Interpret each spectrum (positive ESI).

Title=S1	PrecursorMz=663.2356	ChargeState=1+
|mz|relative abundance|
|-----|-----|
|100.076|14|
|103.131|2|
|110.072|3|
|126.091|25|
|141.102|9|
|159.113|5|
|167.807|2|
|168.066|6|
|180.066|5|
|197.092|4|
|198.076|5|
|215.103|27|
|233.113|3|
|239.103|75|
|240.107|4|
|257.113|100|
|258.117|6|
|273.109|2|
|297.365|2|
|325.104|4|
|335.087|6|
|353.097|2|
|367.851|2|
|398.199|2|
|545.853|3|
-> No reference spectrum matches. Formula candidates: C26H39N4O16+, score 0.26. Small ions: 168.066 C8H10NO3+, 141.102 C7H13N2O+, 126.091 C7H12NO+, 100.076 C5H10NO+. It comes off at 2.2 min.

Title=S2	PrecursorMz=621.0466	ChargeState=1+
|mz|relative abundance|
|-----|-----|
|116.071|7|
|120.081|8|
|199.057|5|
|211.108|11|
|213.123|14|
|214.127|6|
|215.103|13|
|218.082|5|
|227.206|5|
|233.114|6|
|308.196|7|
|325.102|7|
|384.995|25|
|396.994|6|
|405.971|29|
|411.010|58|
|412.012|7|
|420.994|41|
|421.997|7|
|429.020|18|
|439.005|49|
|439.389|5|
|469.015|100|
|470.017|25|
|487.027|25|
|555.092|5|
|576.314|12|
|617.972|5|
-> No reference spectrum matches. No confident formula. Small ions: 120.081 C8H10N+, 116.071 C5H10NO2+. It comes off at 3.2 min.

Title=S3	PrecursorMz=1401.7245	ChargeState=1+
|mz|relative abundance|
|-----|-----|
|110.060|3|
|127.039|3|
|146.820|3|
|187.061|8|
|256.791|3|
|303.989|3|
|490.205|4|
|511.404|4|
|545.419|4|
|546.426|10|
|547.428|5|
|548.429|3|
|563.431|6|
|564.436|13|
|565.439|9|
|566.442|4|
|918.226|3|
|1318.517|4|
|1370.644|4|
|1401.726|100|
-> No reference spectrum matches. No confident formula. Small ions: 127.039 C6H7O3+, 110.060 C6H8NO+. It comes off at 5.9 min.

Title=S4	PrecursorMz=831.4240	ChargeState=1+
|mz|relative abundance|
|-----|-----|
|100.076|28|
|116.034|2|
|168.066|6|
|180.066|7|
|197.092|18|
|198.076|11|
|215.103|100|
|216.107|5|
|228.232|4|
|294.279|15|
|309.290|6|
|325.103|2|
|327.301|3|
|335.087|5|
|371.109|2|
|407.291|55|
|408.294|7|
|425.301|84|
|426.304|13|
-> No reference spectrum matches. No confident formula. Small ions: 168.066 C8H10NO3+, 100.076 C5H10NO+. It comes off at 6.8 min.

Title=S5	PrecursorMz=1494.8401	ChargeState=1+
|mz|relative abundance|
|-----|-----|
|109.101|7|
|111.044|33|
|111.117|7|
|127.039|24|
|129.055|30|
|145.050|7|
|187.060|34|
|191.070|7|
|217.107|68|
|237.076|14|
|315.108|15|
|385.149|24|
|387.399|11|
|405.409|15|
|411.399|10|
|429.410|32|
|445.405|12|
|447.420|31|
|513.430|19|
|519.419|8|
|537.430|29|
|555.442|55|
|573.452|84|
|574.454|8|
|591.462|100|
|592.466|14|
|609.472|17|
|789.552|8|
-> Ion formula probably C73H116N13O20+. This ion alone may not settle the call. It comes off at 7.2 min.
Annotated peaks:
  513.430 C34H57O3+
  447.420 C30H55O2+
  445.405 C30H53O2+
  429.410 C30H53O+
  411.399 C30H51+
  405.409 C28H53O+
  387.399 C28H51+
  237.076 C12H13O5+
  217.107 C10H17O5+
  191.070 C11H11O3+
  187.060 C8H11O5+
  145.050 C6H9O4+
  129.055 C6H9O3+
  127.039 C6H7O3+
  111.117 C8H15+
  111.044 C6H7O2+
  109.101 C8H13+

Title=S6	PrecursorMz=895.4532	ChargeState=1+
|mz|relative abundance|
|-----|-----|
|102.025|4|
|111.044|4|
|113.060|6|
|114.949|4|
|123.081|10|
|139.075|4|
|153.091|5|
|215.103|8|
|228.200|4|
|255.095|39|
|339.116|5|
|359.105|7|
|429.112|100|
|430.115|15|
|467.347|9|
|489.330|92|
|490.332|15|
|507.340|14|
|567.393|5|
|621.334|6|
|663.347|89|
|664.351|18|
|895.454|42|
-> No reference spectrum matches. No confident formula. Small ions: 123.081 C8H11O+, 113.060 C6H9O2+. It comes off at 7.4 min.

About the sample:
Organism or sample type: Bacillus sp. BK450
Acquired on: Q Exactive
Study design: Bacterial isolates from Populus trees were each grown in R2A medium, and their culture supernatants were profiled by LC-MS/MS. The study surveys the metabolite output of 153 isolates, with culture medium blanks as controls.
Medium: R2A
Extract: methanol-water (1:1)
Strain: Bacillus sp. BK450
Method: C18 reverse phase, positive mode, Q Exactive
Material: culture supernatant
Project: Populus trees 153 microbial isolates
MassIVE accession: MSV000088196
